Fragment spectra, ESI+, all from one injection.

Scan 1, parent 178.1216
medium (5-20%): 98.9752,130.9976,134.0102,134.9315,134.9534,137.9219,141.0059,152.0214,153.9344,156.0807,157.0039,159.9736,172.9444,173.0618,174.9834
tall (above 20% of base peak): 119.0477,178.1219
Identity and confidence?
Composition C11H16NO+; not identified further. This scan alone may not settle the call. RT 537 s.

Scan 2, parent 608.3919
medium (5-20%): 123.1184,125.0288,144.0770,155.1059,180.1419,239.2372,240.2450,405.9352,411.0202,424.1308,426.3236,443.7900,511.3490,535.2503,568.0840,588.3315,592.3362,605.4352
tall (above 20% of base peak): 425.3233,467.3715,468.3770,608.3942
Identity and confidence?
Mass differences fit C2H8NO4P to 467.3715. Candidate ion formulas, none certain: C30H59NO9P+ (56% of fragment height); C37H54NO6+ (52% of fragment height). RT 582 s.

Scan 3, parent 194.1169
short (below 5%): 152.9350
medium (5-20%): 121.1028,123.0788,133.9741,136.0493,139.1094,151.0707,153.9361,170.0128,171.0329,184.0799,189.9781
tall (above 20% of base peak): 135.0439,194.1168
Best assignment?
Ion formula probably C11H16NO2+. RT 575 s.

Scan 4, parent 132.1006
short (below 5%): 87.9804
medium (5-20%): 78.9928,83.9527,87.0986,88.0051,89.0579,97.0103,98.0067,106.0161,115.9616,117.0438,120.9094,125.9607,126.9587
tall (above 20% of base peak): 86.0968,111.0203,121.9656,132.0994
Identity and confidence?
No annotation. RT 566 s.

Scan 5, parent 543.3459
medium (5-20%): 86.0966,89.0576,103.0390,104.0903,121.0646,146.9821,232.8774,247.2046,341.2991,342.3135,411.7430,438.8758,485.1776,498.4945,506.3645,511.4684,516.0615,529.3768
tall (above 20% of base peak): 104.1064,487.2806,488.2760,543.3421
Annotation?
Mass differences fit C4H8 to 487.2806. RT 556 s.

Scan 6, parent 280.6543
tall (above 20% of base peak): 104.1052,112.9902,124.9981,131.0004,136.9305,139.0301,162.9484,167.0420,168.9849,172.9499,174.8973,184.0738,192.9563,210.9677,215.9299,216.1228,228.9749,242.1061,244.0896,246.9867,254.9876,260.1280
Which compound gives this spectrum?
Reads as inorganic or metal-containing ion. This scan alone may not settle the call. RT 521 s.

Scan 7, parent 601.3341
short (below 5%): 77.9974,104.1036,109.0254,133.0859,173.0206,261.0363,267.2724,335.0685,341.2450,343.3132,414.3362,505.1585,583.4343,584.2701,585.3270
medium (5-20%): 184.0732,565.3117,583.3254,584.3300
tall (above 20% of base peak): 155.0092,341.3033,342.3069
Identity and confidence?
Probably LPI 18:0, C27H53O12P, as [M+H]+. RT 567 s.
Assigned peaks: m/z 155.0092 C3H8O5P+; m/z 341.3033 C21H41O3+; m/z 565.3117 C27H50O10P+ loss of 2 H2O; m/z 583.3254 C27H52O11P+ loss of H2O

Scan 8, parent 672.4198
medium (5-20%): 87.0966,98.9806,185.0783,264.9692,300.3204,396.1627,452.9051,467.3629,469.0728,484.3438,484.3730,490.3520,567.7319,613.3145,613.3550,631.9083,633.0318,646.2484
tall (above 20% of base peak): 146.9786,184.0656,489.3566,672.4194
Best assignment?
Tentatively the lipid PC 25:1;O (C33H64NO9P, [M+Na]+). RT 584 s.

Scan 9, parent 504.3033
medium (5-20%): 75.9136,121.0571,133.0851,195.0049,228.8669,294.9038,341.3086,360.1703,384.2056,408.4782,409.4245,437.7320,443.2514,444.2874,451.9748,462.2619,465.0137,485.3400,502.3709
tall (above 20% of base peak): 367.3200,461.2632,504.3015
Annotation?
Composition C23H48NNaO7P+; not identified further. This scan alone may not settle the call. RT 552 s.

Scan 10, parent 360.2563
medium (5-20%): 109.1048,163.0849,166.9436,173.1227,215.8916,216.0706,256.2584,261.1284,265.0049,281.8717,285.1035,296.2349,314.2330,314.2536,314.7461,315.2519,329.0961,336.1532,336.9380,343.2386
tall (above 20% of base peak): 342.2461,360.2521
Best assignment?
Ion formula probably C19H38NO3S+. RT 537 s.

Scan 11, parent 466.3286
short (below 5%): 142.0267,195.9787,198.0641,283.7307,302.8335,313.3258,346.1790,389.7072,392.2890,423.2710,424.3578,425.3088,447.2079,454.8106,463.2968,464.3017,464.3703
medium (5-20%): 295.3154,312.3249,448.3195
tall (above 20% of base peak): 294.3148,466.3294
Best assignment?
Tentatively the lipid LPE O-18:1 (C23H48NO6P, [M+H]+). This scan alone may not settle the call. RT 564 s.
Assigned peaks: m/z 142.0267 C2H9NO4P+; m/z 294.3148 C20H40N+ loss of C3H9O6P; m/z 312.3249 C20H42NO+ loss of C3H7O5P; m/z 392.2890 C20H43NO4P+ loss of C3H6O2; m/z 448.3195 C23H47NO5P+ loss of H2O; m/z 466.3294 precursor

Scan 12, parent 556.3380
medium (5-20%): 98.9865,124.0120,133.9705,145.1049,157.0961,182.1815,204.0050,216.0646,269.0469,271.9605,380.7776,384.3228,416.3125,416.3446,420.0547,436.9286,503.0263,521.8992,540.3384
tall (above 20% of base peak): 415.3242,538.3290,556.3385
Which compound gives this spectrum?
Ion formula probably C29H51NO7P+. RT 544 s.

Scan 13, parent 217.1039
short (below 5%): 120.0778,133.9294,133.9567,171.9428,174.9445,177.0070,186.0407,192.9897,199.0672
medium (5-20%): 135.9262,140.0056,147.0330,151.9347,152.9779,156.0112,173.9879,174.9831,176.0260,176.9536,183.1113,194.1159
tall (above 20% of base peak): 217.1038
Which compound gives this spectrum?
Reads as inorganic or metal-containing ion. This scan alone may not settle the call. RT 533 s.

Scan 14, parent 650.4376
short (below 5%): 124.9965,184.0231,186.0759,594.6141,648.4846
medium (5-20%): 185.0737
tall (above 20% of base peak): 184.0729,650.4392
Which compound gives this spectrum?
Tentatively the lipid PC 25:1;O (C33H64NO9P, [M+H]+). This scan alone may not settle the call. RT 578 s.
Assigned peaks: m/z 184.0729 C5H15NO4P+; m/z 650.4392 precursor

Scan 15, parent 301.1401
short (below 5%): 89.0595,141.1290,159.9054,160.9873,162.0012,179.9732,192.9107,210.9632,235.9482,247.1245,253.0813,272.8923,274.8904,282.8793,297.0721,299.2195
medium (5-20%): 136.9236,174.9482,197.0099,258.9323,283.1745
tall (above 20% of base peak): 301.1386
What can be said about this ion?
Composition C16H22NaO4+; not identified further. This ion alone may not settle the call. RT 541 s.

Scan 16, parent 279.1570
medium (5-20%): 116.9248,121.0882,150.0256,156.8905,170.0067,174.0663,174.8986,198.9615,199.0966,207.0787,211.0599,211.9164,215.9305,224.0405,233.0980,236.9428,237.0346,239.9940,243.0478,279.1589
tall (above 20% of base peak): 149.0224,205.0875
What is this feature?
Tentatively Dibutyl phthalate, CCCCOC(=O)c1ccccc1C(=O)OCCCC or a related isomer (C16H22O4, [M+H]+). Likely class: Benzene and substituted derivatives. RT 539 s.
Structure candidates for C16H22O4 [M+H]+, most likely first: Dibutyl phthalate, CCCCOC(=O)c1ccccc1C(=O)OCCCC: 0.35; Butyl isobutyl phthalate, CCCCOC(=O)c1ccccc1C(=O)OCC(C)C: 0.03; none of these: 0.62
Assigned peaks: m/z 149.0224 C8H5O3+ loss of C8H18O; m/z 199.0966 C10H15O4+ loss of C6H8; m/z 279.1589 precursor

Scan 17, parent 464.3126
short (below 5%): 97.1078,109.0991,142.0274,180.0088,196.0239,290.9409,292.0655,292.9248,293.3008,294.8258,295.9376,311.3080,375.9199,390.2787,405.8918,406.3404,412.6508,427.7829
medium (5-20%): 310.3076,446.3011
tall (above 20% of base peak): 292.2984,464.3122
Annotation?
Tentatively the lipid LPE O-18:2 (C23H46NO6P, [M+H]+). RT 530 s.
Assigned peaks: m/z 292.2984 C20H38N+ loss of C3H9O6P; m/z 310.3076 C20H40NO+ loss of C3H7O5P; m/z 446.3011 C23H45NO5P+ loss of H2O; m/z 464.3122 precursor

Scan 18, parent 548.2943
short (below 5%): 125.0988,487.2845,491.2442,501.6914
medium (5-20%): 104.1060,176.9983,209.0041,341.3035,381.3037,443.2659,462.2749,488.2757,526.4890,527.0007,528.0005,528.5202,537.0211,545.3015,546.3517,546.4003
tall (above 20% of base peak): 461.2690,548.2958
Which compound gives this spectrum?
Ion formula probably C24H48NNaO9P+. RT 560 s.

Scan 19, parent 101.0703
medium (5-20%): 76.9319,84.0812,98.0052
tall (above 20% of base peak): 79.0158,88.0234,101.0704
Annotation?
Ion formula probably C4H9N2O+. This scan alone may not settle the call. Some main peaks are unassigned, so the spectrum may be mixed. RT 551 s.

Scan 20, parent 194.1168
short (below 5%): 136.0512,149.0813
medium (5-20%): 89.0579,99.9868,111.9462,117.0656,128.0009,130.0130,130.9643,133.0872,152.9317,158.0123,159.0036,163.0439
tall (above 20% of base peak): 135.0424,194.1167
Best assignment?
Likely formula C11H15NO2 ([M+H]+, ion C11H16NO2+). RT 533 s.

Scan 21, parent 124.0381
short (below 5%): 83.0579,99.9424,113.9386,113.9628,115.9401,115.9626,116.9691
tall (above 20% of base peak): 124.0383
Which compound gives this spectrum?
Ion formula probably C6H6NO2+. This scan alone may not settle the call. RT 579 s.

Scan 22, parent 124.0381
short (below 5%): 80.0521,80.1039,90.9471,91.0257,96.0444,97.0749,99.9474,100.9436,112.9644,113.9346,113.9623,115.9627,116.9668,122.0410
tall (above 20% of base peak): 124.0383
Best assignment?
Ion formula probably C6H6NO2+. This scan alone may not settle the call. RT 544 s.

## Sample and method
Organism: Mus musculus
MS platform: maXis
Sample metadata: health: autism spectrum disorder model
Dataset: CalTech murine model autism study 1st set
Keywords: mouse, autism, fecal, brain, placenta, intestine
